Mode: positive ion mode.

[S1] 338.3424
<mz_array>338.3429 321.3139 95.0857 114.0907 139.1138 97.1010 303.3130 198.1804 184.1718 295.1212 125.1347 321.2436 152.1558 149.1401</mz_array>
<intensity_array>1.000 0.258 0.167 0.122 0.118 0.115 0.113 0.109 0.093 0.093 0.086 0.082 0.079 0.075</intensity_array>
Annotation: Ion formula C22H44NO+; adduct and structure open. This scan alone may not settle the call. tR 10.6 min.

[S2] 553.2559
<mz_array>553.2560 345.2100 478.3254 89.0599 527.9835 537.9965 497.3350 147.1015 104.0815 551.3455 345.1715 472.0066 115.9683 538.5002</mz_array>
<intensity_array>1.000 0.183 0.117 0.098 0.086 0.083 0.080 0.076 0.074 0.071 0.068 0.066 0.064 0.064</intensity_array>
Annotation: Small ions: 89.0599 C4H9O2+. No formula scored well. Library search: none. tR 10.6 min.

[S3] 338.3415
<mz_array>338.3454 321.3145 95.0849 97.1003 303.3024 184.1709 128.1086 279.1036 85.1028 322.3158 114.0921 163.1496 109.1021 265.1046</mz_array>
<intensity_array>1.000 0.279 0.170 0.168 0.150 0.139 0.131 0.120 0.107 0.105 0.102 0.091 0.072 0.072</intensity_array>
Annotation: Fragments: 184.1709 C11H22NO+, 128.1086 C7H14NO+. Ion formula C22H44NO+; adduct and structure open. tR 10.7 min.

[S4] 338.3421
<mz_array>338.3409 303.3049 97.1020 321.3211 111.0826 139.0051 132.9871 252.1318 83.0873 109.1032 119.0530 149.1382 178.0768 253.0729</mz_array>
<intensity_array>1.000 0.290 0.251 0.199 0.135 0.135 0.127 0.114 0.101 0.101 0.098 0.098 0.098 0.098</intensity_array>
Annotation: Small ions: 97.1020 C7H13+. No formula scored well. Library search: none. tR 10.7 min.

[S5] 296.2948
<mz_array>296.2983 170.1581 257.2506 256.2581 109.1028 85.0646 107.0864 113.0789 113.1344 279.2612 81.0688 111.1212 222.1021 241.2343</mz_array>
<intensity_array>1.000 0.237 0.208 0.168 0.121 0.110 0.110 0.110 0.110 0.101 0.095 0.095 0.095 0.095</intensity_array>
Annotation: No formula scored well. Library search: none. tR 10.7 min.

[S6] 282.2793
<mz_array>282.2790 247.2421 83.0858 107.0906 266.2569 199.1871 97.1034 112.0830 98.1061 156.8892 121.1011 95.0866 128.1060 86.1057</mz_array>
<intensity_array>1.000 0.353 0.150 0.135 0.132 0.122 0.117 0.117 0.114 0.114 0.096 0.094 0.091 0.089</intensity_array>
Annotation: Small ions: 95.0866 C7H11+, 83.0858 C6H11+. No formula scored well. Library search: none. tR 10.8 min.

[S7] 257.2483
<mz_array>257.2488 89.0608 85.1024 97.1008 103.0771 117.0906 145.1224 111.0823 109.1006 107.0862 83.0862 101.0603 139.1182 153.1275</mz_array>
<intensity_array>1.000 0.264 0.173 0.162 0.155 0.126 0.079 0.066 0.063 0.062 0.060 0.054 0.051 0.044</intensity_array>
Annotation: Peaks explained: 145.1224 C8H17O2+, 107.0862 C8H11+, 101.0603 C5H9O2+, 97.1008 C7H13+, 85.1024 C6H13+, 83.0862 C6H11+. Ion formula C16H33O2+; adduct and structure open. tR 10.8 min.

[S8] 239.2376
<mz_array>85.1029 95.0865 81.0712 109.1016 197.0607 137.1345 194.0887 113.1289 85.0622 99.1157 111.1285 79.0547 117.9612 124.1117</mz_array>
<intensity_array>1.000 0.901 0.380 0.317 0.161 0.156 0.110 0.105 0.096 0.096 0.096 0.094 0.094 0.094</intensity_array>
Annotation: Ion formula C16H31O+; adduct and structure open. This scan alone may not settle the call. tR 10.8 min.
Chance of each structure for C16H32O2 [M+H-H2O]+: Palmitic acid, CCCCCCCCCCCCCCCC(=O)O 32%; 2,3-dimethyltetradecanoic acid, CCCCCCCCCCCC(C)C(C)C(=O)O 6%; something else 62%

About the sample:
Sample origin: Mus musculus
Acquired on: maXis 4G
Study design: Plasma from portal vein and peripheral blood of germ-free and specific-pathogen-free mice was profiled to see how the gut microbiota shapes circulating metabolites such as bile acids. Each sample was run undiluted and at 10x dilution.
Preparation in this study: Plasma extracted with 100% methanol, lyophilized, resuspended in 50:50 methanol:water; undiluted and 10x dilution injected; LC-MS/MS on maXis 4G qTOF.
Dose: undiluted
Extract: methanol
Setting: specific-pathogen-free
Material: peripheral blood plasma
Project: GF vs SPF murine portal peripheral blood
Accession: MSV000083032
